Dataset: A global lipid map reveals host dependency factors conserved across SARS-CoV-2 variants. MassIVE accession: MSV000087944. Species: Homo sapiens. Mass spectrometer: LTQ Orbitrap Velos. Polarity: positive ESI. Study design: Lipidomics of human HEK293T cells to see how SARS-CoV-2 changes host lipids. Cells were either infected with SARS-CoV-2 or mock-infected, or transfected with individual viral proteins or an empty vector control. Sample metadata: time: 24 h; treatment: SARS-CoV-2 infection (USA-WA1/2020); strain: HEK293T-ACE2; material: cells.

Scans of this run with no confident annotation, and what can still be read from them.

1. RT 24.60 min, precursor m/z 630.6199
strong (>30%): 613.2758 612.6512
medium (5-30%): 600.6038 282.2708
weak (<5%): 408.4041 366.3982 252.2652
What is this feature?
Likely inorganic or metal-containing ion. This scan alone may not settle the call. Estimated probability 0.78.

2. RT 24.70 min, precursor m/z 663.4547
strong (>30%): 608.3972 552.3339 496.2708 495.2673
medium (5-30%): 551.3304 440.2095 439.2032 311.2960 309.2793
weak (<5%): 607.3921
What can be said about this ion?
[M+H]+ of C42H63O4P, probably Tris(2,4-di-tert-butylphenyl)phosphate, CC(C)(C)c1ccc(OP(=O)(Oc2ccc(C(C)(C)C)cc2C(C)(C)C)Oc2ccc(C(C)(C)C)cc2C(C)(C)C)c(C(C)(C)C)c1.

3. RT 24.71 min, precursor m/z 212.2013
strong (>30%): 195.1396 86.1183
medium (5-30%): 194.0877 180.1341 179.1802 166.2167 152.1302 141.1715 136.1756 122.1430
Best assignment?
Best ion formula, uncertain: C13H26NO+. Some main peaks are unassigned, so the spectrum may be mixed.

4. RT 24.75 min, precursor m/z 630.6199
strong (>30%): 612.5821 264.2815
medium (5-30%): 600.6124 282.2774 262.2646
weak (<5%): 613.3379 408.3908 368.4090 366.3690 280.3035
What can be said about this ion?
Composition C42H80NO2+; not identified further. This scan alone may not settle the call.

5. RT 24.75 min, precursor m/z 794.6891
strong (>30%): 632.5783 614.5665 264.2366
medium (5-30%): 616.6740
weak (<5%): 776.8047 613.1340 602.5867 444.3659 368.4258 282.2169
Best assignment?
Ion C48H92NO7+, likely [M+H-H2O]+ of C48H93NO8; structure open. Class: Sphingolipids. This scan alone may not settle the call. Estimated probability 0.92.
Annotated peaks: 632.5783 = C41H76O4+•; 614.5665 = C41H74O3+•; 602.5867 = C40H76NO2+ loss of C8H16O5

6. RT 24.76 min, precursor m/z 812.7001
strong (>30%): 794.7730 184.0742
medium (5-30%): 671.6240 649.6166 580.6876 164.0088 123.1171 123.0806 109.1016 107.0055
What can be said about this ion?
Small ions: 123.1171 C9H15+, 123.0806 C8H11O+, 109.1016 C8H13+.

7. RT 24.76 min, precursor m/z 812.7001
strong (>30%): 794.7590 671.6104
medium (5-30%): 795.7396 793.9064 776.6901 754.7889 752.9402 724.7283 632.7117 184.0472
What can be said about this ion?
Best ion formula, uncertain: C48H94NO8+.

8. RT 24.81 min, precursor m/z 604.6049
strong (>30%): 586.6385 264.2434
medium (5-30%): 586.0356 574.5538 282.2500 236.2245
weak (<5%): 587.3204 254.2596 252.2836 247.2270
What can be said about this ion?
Composition C40H78NO2+; not identified further. This scan alone may not settle the call.

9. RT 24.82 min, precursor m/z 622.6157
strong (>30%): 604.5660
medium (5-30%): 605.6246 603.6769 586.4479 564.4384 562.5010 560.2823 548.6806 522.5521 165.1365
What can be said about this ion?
Composition C40H80NO3+; not identified further. This scan alone may not settle the call. Some main peaks are unassigned, so the spectrum may be mixed.

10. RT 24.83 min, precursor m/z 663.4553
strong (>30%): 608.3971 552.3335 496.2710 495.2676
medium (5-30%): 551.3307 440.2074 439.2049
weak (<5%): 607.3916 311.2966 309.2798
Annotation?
[M+H]+ of C42H63O4P, probably Tris(2,4-di-tert-butylphenyl)phosphate, CC(C)(C)c1ccc(OP(=O)(Oc2ccc(C(C)(C)C)cc2C(C)(C)C)Oc2ccc(C(C)(C)C)cc2C(C)(C)C)c(C(C)(C)C)c1.

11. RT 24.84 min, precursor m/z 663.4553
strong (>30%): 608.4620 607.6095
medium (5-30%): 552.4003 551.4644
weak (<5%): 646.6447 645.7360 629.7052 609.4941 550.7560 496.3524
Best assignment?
Composition C42H64O4P+; not identified further. This scan alone may not settle the call. Some main peaks are unassigned, so the spectrum may be mixed.

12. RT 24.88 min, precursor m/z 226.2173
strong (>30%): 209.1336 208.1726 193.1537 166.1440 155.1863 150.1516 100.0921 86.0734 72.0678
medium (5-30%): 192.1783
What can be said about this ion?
Best ion formula, uncertain: C14H28NO+. Some main peaks are unassigned, so the spectrum may be mixed.

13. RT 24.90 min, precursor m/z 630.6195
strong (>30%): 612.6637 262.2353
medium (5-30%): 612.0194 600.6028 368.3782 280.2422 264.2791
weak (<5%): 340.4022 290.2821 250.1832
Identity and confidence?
Composition C42H80NO2+; not identified further. This scan alone may not settle the call. Some main peaks are unassigned, so the spectrum may be mixed.

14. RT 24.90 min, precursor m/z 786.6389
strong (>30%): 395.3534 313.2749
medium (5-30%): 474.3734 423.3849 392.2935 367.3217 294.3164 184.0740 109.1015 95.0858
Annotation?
A weak lead: PE O-40:2, C45H88NO7P, [M+H]+. Estimated probability 0.55.
Annotated peaks: 474.3734 = C26H53NO4P+; 423.3849 = C27H51O3+; 395.3534 = C25H47O3+; 392.2935 = C20H43NO4P+; 367.3217 = C23H43O3+; 313.2749 = C19H37O3+; 294.3164 = C20H40N+; 184.0740 = C5H15NO4P+; 109.1015 = C8H13+; 95.0858 = C7H11+

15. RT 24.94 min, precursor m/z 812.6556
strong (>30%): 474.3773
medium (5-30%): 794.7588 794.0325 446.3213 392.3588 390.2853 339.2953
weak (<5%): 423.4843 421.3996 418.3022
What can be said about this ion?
Composition C47H91NO7P+; not identified further. This scan alone may not settle the call.
